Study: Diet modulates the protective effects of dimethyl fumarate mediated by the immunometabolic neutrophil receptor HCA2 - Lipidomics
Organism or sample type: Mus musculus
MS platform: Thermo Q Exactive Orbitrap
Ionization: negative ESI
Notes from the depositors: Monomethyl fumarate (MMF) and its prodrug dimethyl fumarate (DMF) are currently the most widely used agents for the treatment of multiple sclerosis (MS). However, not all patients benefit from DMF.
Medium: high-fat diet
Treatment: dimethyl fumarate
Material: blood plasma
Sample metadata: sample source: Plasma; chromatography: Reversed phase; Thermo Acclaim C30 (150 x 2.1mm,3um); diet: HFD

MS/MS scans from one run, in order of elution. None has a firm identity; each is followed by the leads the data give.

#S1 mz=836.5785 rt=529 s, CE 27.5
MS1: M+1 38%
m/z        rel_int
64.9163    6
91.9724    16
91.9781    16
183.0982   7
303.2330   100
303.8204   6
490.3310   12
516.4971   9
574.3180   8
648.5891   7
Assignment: Likely formula C46H82NO7P ([M+HCOO]-, ion C47H83NO9P-). Class: Glycerophospholipids.
Peaks: m/z 303.2330 C20H31O2- | m/z 490.3310 C25H49NO6P- | m/z 574.3180 C28H49NO9P-

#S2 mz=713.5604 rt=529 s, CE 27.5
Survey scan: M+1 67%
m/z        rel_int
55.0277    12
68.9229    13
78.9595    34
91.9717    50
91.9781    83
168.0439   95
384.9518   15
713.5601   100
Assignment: Likely the lipid SM 35:2;O2 (C40H79N2O6P, [M-H]-).
Peaks: m/z 78.9595 O3P- | m/z 168.0439 C4H11NO4P- | m/z 713.5601 precursor

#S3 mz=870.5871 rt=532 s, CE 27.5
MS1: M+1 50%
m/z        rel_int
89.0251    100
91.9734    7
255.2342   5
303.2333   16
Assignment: Ion formula probably C47H85NO11P-. This ion alone may not settle the call.
Peaks: m/z 89.0251 C3H5O3- | m/z 255.2342 C16H31O2- | m/z 303.2333 C20H31O2-

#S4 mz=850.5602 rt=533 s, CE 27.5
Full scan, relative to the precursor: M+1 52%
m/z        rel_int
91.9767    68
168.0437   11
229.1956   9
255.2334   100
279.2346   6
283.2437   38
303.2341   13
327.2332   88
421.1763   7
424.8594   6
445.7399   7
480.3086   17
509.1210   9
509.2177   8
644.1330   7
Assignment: Likely the lipid PC 38:6 (C46H80NO8P, [M+HCOO]-).
Peaks: m/z 168.0437 C4H11NO4P- | m/z 229.1956 C17H25- | m/z 255.2334 C16H31O2- | m/z 279.2346 C18H31O2- | m/z 283.2437 C21H31- | m/z 303.2341 C20H31O2- | m/z 480.3086 C23H47NO7P-

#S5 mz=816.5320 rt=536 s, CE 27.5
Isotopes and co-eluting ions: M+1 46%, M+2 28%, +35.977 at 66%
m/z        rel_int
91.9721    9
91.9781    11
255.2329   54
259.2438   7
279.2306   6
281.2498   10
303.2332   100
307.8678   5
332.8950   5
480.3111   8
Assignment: Likely the lipid PC 36:4 (C44H80NO8P, [M+Cl]-). A better scan would help confirm this.
Peaks: m/z 255.2329 C16H31O2- | m/z 259.2438 C19H31- | m/z 281.2498 C18H33O2- | m/z 303.2332 C20H31O2-

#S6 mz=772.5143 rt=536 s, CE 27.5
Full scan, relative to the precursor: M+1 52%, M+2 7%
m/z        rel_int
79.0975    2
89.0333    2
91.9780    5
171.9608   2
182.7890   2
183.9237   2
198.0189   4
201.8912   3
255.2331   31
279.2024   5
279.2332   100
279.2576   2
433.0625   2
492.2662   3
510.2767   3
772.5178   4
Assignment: Likely formula C41H76NO10P ([M-H]-, ion C41H75NO10P-).
Peaks: m/z 255.2331 C16H31O2- | m/z 279.2332 C18H31O2- | m/z 772.5178 precursor
Possible structures for C41H76NO10P [M-H]- (probability): CCCCCC=CCC=CCCCCCCCC(=O)OC(COC(=O)CCCCCCCCCCCCCCC)COP(=O)(O)OCCNCC(=O)O (0.15) | none of these (0.85)

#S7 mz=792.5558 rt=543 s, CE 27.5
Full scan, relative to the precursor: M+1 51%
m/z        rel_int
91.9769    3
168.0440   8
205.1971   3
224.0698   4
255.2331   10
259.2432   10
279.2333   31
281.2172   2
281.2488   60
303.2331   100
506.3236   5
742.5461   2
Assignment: Tentatively PE-NMe2(20:4(8Z,11Z,14Z,17Z)/18:1(11Z)), CCC=CCC=CCC=CCC=CCCCCCCC(=O)OCC(COP(=O)(O)OCCN(C)C)OC(=O)CCCCCCCCCC=CCCCCCC or a related isomer (C45H80NO8P, [M-H]-). Class: Glycerophospholipids.
Peaks: m/z 168.0440 C4H11NO4P- | m/z 224.0698 C7H15NO5P- | m/z 255.2331 C16H31O2- | m/z 259.2432 C19H31- | m/z 279.2333 C18H31O2- | m/z 281.2488 C18H33O2- | m/z 303.2331 C20H31O2- | m/z 506.3236 C25H49NO7P-
Possible structures for C45H80NO8P [M-H]- (probability): PE-NMe2(20:4(8Z,11Z,14Z,17Z)/18:1(11Z)), CCC=CCC=CCC=CCC=CCCCCCCC(=O)OCC(COP(=O)(O)OCCN(C)C)OC(=O)CCCCCCCCCC=CCCCCCC (0.10) | PE-NMe2(18:1(11Z)/20:4(8Z,11Z,14Z,17Z)), CCC=CCC=CCC=CCC=CCCCCCCC(=O)OC(COC(=O)CCCCCCCCCC=CCCCCCC)COP(=O)(O)OCCN(C)C (0.08) | none of these (0.82)

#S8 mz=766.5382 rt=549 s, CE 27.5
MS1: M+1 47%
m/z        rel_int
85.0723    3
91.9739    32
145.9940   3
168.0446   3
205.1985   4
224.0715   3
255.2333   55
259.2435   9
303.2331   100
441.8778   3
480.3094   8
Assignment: Tentatively CCC=CCC=CCC=CCC=CCCCCCCC(=O)OCC(COP(=O)(O)OCCN(C)C)OC(=O)CCCCCCCCCCCCCCC or a related isomer (C43H78NO8P, [M-H]-).
Peaks: m/z 255.2333 C16H31O2- | m/z 259.2435 C19H31- | m/z 303.2331 C20H31O2- | m/z 480.3094 C23H47NO7P-
Possible structures for C43H78NO8P [M-H]- (probability): CCCCCC=CCC=CCC=CCC=CCCCC(=O)OC(COC(=O)CCCCCCCCCCCCCCC)COP(=O)(O)OCCN(C)C (0.17) | CCC=CCC=CCC=CCC=CCCCCCCC(=O)OCC(COP(=O)(O)OCCN(C)C)OC(=O)CCCCCCCCCCCCCCC (0.06) | none of these (0.77)

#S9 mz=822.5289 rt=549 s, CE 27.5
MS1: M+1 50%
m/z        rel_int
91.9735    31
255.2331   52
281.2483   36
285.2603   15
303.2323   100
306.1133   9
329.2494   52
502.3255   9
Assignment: Likely formula C45H78NO10P ([M-H]-, ion C45H77NO10P-).
Peaks: m/z 255.2331 C16H31O2- | m/z 281.2483 C18H33O2- | m/z 285.2603 C21H33- | m/z 303.2323 C20H31O2- | m/z 329.2494 C22H33O2-

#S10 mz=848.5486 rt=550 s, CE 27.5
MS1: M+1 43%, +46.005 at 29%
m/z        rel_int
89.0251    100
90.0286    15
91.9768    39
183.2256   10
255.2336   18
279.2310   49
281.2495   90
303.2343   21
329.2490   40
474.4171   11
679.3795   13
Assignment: Tentatively the lipid PC 38:7 (C46H78NO8P, [M+HCOO]-).
Peaks: m/z 89.0251 C3H5O3- | m/z 255.2336 C16H31O2- | m/z 281.2495 C18H33O2- | m/z 303.2343 C20H31O2- | m/z 329.2490 C22H33O2- | m/z 474.4171 C27H56NO5-

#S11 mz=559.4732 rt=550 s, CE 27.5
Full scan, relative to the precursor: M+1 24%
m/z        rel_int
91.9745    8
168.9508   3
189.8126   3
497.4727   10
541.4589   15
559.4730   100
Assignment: Composition C36H63O4-; not identified further.

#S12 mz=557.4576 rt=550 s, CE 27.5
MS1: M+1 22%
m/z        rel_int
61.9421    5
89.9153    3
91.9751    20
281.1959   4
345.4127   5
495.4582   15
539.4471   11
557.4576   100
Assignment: Likely formula C36H62O4 ([M-H]-, ion C36H61O4-).

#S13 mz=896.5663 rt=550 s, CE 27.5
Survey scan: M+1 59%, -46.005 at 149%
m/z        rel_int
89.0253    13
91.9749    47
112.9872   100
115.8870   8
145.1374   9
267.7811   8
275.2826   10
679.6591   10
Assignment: Ion formula probably C48H83NO12P-. This ion alone may not settle the call.
Peaks: m/z 89.0253 C3H5O3- | m/z 112.9872 C4HO4-

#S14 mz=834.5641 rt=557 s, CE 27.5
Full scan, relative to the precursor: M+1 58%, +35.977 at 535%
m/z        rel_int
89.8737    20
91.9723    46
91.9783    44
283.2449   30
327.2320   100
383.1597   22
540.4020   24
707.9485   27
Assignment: Likely formula C46H80NO7P ([M+HCOO]-, ion C47H81NO9P-).
Peaks: m/z 283.2449 C21H31-

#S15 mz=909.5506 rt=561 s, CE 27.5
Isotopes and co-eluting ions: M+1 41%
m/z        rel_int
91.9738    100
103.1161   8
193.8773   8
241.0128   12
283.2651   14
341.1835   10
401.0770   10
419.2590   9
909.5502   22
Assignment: Composition C49H82O13P-; not identified further. A better scan would help confirm this.

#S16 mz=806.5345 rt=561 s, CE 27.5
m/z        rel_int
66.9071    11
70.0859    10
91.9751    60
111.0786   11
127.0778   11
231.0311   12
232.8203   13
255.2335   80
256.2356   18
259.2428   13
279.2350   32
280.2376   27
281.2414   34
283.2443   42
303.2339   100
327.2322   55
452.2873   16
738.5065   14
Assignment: Likely formula C45H78NO9P ([M-H]-, ion C45H77NO9P-). Class: Glycerophospholipids. A better scan would help confirm this. The spectrum may be mixed.
Peaks: m/z 127.0778 C7H11O2- | m/z 231.0311 C12H7O5- | m/z 255.2335 C16H31O2- | m/z 259.2428 C19H31- | m/z 279.2350 C18H31O2- | m/z 283.2443 C21H31- | m/z 303.2339 C20H31O2- | m/z 738.5065 C41H73NO8P-
Possible structures for C45H78NO9P [M-H]- (probability): CCC=CCC=CCC=CCC=CCCCCCCC(=O)OCC(COP(=O)(O)OCCNC(=O)CCCCCCCCCC=CCCCCCC)OC(C)=O (0.07) | CCCCCC=CCC=CCC=CCC=CCCCC(=O)OC(COC(C)=O)COP(=O)(O)OCCNC(=O)CCCCCCCCCC=CCCCCCC (0.04) | CCC=CCC=CCC=CCC=CCCCCCCC(=O)OCC(COP(=O)(O)OCCNC(=O)CCCCC)OC(=O)CCCCCCCC=CCCCC (0.04) | none of these (0.85)
